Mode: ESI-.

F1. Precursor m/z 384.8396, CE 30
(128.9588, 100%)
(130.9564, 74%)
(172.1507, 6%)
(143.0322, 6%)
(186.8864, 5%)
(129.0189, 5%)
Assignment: Likely inorganic or metal-containing ion. Confidence 0.65. Retention 6.8 min.

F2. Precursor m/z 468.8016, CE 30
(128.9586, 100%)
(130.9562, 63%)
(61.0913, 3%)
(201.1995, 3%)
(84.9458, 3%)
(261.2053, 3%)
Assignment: Likely inorganic or metal-containing ion. Confidence 0.65. Retention 6.9 min.

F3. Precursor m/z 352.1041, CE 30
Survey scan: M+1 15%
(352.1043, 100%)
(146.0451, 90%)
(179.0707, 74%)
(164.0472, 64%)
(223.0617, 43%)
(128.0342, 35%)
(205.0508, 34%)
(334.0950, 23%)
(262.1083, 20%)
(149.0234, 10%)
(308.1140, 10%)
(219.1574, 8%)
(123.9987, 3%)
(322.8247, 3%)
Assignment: Mass differences fit C8H13NO5 to 149.0234. Small ions: 128.0342 C5H6NO3-. Retention 7.0 min.

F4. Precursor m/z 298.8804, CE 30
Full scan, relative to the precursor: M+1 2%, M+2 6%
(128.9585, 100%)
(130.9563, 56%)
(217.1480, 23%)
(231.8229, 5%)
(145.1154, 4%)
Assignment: Likely inorganic or metal-containing ion. Confidence 0.65. Retention 7.0 min.

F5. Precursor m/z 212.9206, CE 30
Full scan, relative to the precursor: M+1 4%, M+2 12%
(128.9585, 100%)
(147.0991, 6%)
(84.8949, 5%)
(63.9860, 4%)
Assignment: Likely inorganic or metal-containing ion. Confidence 0.65. Retention 7.0 min.

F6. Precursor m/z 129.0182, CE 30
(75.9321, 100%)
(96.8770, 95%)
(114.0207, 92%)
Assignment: The ion is C5H5O4-. A better scan would help confirm this. Much of the strong signal is not assigned to this ion. The spectrum may be mixed. Retention 7.0 min.

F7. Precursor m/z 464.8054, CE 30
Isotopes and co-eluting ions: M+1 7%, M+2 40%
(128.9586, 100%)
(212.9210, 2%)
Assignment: Likely inorganic or metal-containing ion. Confidence 0.65. Retention 7.1 min.

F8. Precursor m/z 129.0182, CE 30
(67.0177, 100%) [C4H3O- (loss of CH2O3)]
(70.0715, 52%)
(95.8565, 48%)
Assignment: The ion is C5H5O4-. A better scan would help confirm this. Confidence 0.98. The spectrum may be mixed. Retention 7.1 min.

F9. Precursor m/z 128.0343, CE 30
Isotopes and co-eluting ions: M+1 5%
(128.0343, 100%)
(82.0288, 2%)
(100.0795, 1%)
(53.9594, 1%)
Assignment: Ion formula probably C5H6NO3-. Retention 7.1 min.

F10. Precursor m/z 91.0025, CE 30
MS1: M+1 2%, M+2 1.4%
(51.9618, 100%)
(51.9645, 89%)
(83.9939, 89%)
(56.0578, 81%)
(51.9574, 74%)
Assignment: Likely inorganic or metal-containing ion. Confidence 0.65. Retention 7.1 min.

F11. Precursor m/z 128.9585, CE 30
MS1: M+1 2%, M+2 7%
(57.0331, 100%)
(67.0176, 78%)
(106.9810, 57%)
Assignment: Ion formula probably C3HN2S2-. Much of the strong signal is not assigned to this ion. Retention 7.1 min.

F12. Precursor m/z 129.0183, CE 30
(67.0177, 100%) [C4H3O- (loss of CH2O3)]
(57.0334, 83%) [C3H5O- (loss of C2O3)]
(111.8702, 53%)
Assignment: Ion formula probably C5H5O4-. Confidence 0.51. The spectrum may be mixed. Retention 7.1 min.

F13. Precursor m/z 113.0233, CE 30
(85.0282, 100%) [C4H5O2- (loss of CO)]
(57.0333, 17%) [C3H5O- (loss of C2O2)]
(113.0237, 14%) [precursor]
(68.9946, 14%)
Assignment: Ion C5H5O3-, likely [M-H]- of C5H6O3; structure open. Confidence 0.88. The spectrum may be mixed. Retention 7.2 min.
Possible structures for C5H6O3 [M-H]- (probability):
CC1=C(O)C(=O)CO1 39%
2-methyloxolane-3,4-dione, CC1OCC(=O)C1=O 6%
3-hydroxy-2H-pyran-5-one, O=C1C=C(O)COC1 4%
something else 51%

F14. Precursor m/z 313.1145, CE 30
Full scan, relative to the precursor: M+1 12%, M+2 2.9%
(133.0497, 100%) [C5H9O4-]
Assignment: Ion formula probably C11H21O10-. Confidence 0.52. Retention 7.2 min.

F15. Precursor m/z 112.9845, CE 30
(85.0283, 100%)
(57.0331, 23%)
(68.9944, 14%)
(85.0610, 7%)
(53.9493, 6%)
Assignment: The ion is C2F3O2-. Much of the strong signal is not assigned to this ion. The spectrum may be mixed. Retention 7.2 min.

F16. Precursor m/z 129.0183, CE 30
(67.0178, 100%) [C4H3O- (loss of CH2O3)]
(85.0283, 74%) [C4H5O2- (loss of CO2)]
(57.0333, 69%) [C3H5O- (loss of C2O3)]
(65.0927, 55%)
(104.0755, 53%)
(54.9002, 48%)
(63.9983, 48%)
Assignment: The ion is C5H5O4-. A better scan would help confirm this. Confidence 0.97. The spectrum may be mixed. Retention 7.2 min.

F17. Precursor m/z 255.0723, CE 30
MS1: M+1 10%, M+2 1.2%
(75.0075, 100%) [C2H3O3-]
(89.0231, 12%) [C3H5O3-]
(59.0125, 12%) [C2H3O2-]
(71.0126, 8%) [C3H3O2-]
(179.0556, 3%)
Assignment: Ion formula probably C8H15O9-. Confidence 0.81. Retention 7.2 min.
Possible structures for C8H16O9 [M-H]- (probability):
O=C(CO)OC(O)C(O)C(O)C(O)C(O)CO 19%
2,3,4,5,6,7,8-heptahydroxyoctanoic acid, O=C(O)C(O)C(O)C(O)C(O)C(O)C(O)CO 8%
2-[(2R,3S,4R,5R)-1,2,3,4,5,6-hexahydroxyhexoxy]acetic acid, O=C(O)COC(O)C(O)C(O)C(O)C(O)CO 7%
something else 66%

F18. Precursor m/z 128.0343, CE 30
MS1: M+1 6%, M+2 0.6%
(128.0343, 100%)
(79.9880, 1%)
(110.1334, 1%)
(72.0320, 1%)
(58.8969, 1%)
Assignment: Ion formula probably C5H6NO3-. A better scan would help confirm this. Retention 7.2 min.

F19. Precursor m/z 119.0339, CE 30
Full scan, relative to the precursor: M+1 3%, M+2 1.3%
(71.0125, 100%) [C3H3O2- (loss of CH4O2)]
(59.0125, 58%) [C2H3O2- (loss of C2H4O2)]
(65.9479, 9%)
Assignment: The ion is C4H7O4-. A better scan would help confirm this. Confidence 0.90. Retention 7.2 min.

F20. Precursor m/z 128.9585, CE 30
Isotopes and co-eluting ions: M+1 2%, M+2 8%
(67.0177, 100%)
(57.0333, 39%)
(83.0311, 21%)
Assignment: Ion formula probably C3HN2S2-. Much of the strong signal is not assigned to this ion. Retention 7.2 min.

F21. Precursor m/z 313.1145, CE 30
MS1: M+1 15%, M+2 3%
(133.0496, 100%) [C5H9O4-]
(71.0126, 3%)
Assignment: Ion formula probably C11H21O10-. Confidence 0.81. Retention 7.3 min.

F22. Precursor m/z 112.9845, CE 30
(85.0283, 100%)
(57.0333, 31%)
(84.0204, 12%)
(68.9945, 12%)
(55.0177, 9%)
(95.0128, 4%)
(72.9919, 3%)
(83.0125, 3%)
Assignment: The ion is C2F3O2-. Much of the strong signal is not assigned to this ion. The spectrum may be mixed. Retention 7.3 min.

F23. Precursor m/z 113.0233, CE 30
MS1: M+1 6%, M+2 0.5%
(85.0283, 100%) [C4H5O2- (loss of CO)]
(57.0332, 28%) [C3H5O- (loss of C2O2)]
(113.0235, 17%) [precursor]
(55.0177, 12%) [C3H3O- (loss of C2H2O2)]
(84.0206, 11%)
(83.0125, 5%) [C4H3O2- (loss of CH2O)]
(68.9946, 4%)
(67.0176, 2%)
(95.0133, 2%)
Assignment: Ion C5H5O3-, likely [M-H]- of C5H6O3; structure open. Confidence 0.88. Retention 7.3 min.
Possible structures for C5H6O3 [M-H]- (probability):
CC1=C(O)C(=O)CO1 39%
2-methyloxolane-3,4-dione, CC1OCC(=O)C1=O 6%
3-hydroxy-2H-pyran-5-one, O=C1C=C(O)COC1 4%
something else 51%

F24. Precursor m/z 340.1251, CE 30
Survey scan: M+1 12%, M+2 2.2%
(160.0607, 100%) [C6H10NO4-]
(74.0235, 30%) [C2H4NO2-]
(116.0343, 25%) [C4H6NO3-]
(70.0284, 6%) [C3H4NO-]
(98.0235, 4%) [C4H4NO2-]
(72.0443, 4%)
Assignment: Ion formula probably C12H22NO10-. Another ion of the same compound would help confirm this. Confidence 0.83. Retention 7.3 min.

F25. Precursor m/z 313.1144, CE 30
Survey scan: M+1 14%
(133.0496, 100%) [C5H9O4-]
(87.0077, 3%)
Assignment: Ion formula probably C11H21O10-. Confidence 0.81. Retention 7.3 min.

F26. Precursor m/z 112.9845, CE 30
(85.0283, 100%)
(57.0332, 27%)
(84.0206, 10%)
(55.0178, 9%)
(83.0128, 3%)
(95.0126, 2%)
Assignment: The ion is C2F3O2-. Much of the strong signal is not assigned to this ion. The spectrum may be mixed. Retention 7.3 min.

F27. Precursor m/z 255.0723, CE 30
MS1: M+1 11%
(75.0075, 100%) [C2H3O3-]
(89.0233, 12%) [C3H5O3-]
(59.0125, 10%) [C2H3O2-]
(71.0126, 10%) [C3H3O2-]
(61.9871, 8%)
Assignment: Ion formula probably C8H15O9-. Confidence 0.81. Retention 7.3 min.
Possible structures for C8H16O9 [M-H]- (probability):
O=C(CO)OC(O)C(O)C(O)C(O)C(O)CO 19%
2,3,4,5,6,7,8-heptahydroxyoctanoic acid, O=C(O)C(O)C(O)C(O)C(O)C(O)C(O)CO 8%
2-[(2R,3S,4R,5R)-1,2,3,4,5,6-hexahydroxyhexoxy]acetic acid, O=C(O)COC(O)C(O)C(O)C(O)C(O)CO 7%
something else 66%

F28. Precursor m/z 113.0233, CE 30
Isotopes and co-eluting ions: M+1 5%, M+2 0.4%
(85.0283, 100%) [C4H5O2- (loss of CO)]
(57.0333, 31%) [C3H5O- (loss of C2O2)]
(113.0234, 17%) [precursor]
(84.0205, 12%)
(55.0177, 4%) [C3H3O- (loss of C2H2O2)]
(83.0128, 4%)
(95.0131, 3%)
(68.9946, 3%)
(67.0176, 2%)
Assignment: Ion C5H5O3-, likely [M-H]- of C5H6O3; structure open. Confidence 0.88. Retention 7.3 min.
Possible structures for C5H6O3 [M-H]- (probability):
CC1=C(O)C(=O)CO1 39%
2-methyloxolane-3,4-dione, CC1OCC(=O)C1=O 6%
3-hydroxy-2H-pyran-5-one, O=C1C=C(O)COC1 4%
something else 51%

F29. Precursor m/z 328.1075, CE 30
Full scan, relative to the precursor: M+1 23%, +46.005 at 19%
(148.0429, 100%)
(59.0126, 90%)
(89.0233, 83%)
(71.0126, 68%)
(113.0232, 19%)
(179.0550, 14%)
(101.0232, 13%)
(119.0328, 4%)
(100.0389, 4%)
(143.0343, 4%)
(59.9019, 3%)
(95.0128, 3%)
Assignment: Candidate ion formulas, none certain: C11H22NO8S- 0.18; C11H24NO6P2- 0.14. Mass differences fit C6H12O6 to 148.0429. Small ions: 113.0232 C5H5O3-, 89.0233 C3H5O3-, 71.0126 C3H3O2-, 59.0126 C2H3O2-. Retention 7.3 min.

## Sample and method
Sample origin: Arabidopsis thaliana
Instrument: Thermo Q Exactive HF hybrid Orbitrap
Sample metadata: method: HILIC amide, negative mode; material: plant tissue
Title: Arabidopsis Nit1 knockout metabolomics
Accession: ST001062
